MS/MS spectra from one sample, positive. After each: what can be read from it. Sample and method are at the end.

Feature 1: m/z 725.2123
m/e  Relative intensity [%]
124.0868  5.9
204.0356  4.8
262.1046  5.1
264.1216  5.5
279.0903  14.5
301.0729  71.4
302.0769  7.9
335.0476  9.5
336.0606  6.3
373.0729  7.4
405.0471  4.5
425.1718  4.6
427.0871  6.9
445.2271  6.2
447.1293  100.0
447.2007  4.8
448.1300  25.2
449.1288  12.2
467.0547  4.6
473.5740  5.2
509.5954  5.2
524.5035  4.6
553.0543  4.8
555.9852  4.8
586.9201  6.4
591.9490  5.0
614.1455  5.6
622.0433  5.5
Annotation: Small ions: 124.0868 C6H10N3+. Tentative formulas, best first: C23H42N4O20P+ (83% of fragment height); C26H33N10O15+ (83% of fragment height). tR 2.6 min.

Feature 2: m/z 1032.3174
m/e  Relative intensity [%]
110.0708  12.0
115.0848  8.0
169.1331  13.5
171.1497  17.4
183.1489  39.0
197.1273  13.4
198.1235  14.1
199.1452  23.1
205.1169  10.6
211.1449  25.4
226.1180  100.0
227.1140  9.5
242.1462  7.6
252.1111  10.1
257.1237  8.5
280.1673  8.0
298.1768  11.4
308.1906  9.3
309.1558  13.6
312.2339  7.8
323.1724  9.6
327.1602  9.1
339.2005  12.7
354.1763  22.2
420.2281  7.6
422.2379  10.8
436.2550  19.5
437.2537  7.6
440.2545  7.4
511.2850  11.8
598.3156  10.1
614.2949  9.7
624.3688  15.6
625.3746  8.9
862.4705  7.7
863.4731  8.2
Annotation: Small ions: 171.1497 C9H19N2O+, 110.0708 C5H8N3+. tR 5.0 min.

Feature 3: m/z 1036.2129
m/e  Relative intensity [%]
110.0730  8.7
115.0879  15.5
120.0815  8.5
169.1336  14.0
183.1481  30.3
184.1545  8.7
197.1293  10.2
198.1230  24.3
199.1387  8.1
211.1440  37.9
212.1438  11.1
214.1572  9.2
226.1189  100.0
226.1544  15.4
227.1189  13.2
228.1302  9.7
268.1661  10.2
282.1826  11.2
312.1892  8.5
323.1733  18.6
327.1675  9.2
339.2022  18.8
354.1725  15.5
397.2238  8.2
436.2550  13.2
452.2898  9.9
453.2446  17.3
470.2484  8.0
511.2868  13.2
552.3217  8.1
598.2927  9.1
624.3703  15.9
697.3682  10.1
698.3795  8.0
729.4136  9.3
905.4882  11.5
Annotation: Small ions: 120.0815 C8H10N+. tR 5.1 min.

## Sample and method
Source: Homo sapiens
Instrument: maXis
Method: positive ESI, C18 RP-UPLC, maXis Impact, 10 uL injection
Material: breast milk
Extract: methanol-water (4:1)
Clinical group: healthy
